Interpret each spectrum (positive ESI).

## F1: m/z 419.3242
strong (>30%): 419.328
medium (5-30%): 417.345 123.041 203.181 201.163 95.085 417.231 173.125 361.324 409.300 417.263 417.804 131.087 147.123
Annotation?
Tentative composition C23H44N2NaO3+. Another ion of the same compound would help confirm this. Retention time: 518 s.

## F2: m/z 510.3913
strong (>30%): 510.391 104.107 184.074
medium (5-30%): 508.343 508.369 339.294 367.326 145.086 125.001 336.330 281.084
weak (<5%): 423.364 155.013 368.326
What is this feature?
A weak lead: LPC O-18:0, C26H56NO6P, [M+H]+. Estimated probability 0.58. Retention time: 521 s.
Peaks: 510.391: C26H57NO6P+ precursor; 184.074: C5H15NO4P+; 145.086: C7H13O3+; 125.001: C2H6O4P+; 104.107: C5H14NO+

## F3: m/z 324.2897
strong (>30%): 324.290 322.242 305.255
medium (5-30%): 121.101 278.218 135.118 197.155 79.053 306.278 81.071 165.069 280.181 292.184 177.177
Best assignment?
Tentative composition C20H38NO2+. Much of the strong signal is not assigned to this ion. Retention time: 522 s.

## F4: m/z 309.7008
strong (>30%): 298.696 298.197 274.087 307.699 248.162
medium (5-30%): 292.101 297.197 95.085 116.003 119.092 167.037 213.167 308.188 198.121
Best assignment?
No annotation. Retention time: 531 s.

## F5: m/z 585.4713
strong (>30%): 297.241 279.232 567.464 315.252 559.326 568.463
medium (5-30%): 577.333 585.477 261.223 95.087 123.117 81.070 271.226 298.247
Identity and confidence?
Tentative composition C34H65O7+. Retention time: 529 s.
Peaks: 585.477: C34H65O7+ precursor; 567.464: C34H63O6+ loss of H2O; 315.252: C18H35O4+; 297.241: C18H33O3+; 279.232: C18H31O2+; 271.226: C16H31O3+; 261.223: C18H29O+; 123.117: C9H15+; 95.087: C7H11+; 81.070: C6H9+

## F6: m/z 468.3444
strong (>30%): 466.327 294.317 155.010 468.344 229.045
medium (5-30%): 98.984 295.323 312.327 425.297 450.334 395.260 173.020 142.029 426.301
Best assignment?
The ion is C23H51NO6P+. Likely class: Glycerophospholipids. Estimated probability 1.00. Retention time: 515 s.
Peaks: 468.344: C23H51NO6P+ precursor; 450.334: C23H49NO5P+ loss of H2O; 426.301: C20H45NO6P+ loss of C3H6; 395.260: C19H40O6P+ loss of C4H11N; 312.327: C20H42NO+; 294.317: C20H40N+; 155.010: C3H8O5P+; 98.984: H4O4P+

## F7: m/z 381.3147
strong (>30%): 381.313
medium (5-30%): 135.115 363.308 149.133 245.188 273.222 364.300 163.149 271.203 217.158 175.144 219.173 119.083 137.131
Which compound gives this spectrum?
Tentative composition C27H41O+. This scan alone may not settle the call. Retention time: 528 s.

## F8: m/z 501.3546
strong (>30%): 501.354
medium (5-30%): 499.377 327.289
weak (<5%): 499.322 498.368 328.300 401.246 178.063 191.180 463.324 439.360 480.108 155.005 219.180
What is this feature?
Tentative composition C29H50NaO5+. Another ion of the same compound would help confirm this. Retention time: 520 s.

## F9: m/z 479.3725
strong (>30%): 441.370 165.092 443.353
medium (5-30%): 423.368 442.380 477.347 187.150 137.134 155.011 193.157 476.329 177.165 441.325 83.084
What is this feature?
Tentative composition C29H51O5+. Much of the strong signal is not assigned to this ion. Retention time: 521 s.

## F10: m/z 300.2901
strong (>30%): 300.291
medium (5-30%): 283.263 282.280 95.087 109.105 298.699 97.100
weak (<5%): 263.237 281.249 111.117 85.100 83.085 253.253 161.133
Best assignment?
The ion is C18H38NO2+. Retention time: 529 s.

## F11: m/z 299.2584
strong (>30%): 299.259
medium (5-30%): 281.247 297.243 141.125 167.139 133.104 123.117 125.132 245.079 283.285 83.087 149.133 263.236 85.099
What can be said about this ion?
The ion is C18H35O3+. Retention time: 522 s.

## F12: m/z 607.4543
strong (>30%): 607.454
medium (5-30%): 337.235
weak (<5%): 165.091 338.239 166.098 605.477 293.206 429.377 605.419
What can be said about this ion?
Tentative composition C34H64NaO7+. Retention time: 525 s.
Peaks: 607.454: C34H64NaO7+ precursor; 165.091: C10H13O2+

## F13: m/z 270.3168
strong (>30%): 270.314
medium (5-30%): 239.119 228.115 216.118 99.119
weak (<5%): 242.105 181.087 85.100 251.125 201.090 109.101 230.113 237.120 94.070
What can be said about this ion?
Tentative composition C18H40N+. This scan alone may not settle the call. Retention time: 517 s.

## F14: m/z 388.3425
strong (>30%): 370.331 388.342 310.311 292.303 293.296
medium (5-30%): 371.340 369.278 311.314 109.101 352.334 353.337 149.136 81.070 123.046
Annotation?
Tentative composition C22H46NO4+. Estimated probability 0.89. Retention time: 524 s.
Peaks: 388.342: C22H46NO4+ precursor; 370.331: C22H44NO3+ loss of H2O; 310.311: C20H40NO+ loss of C2H6O3; 123.046: C7H7O2+; 109.101: C8H13+; 81.070: C6H9+

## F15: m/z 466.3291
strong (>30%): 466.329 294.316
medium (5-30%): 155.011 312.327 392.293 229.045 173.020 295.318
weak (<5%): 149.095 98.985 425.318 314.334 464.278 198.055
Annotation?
A weak lead: LPE O-18:1, C23H48NO6P, [M+H]+. Estimated probability 0.58. Retention time: 520 s.
Peaks: 392.293: C20H43NO4P+ loss of C3H6O2; 312.327: C20H42NO+; 294.316: C20H40N+; 173.020: C3H10O6P+; 155.011: C3H8O5P+; 98.985: H4O4P+

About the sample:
Source: Mus musculus
Instrument: maXis
Preparation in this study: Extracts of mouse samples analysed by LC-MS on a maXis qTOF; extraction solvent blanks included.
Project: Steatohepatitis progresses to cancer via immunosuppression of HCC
Keywords: HCC, NAFLD, NASH
Accession: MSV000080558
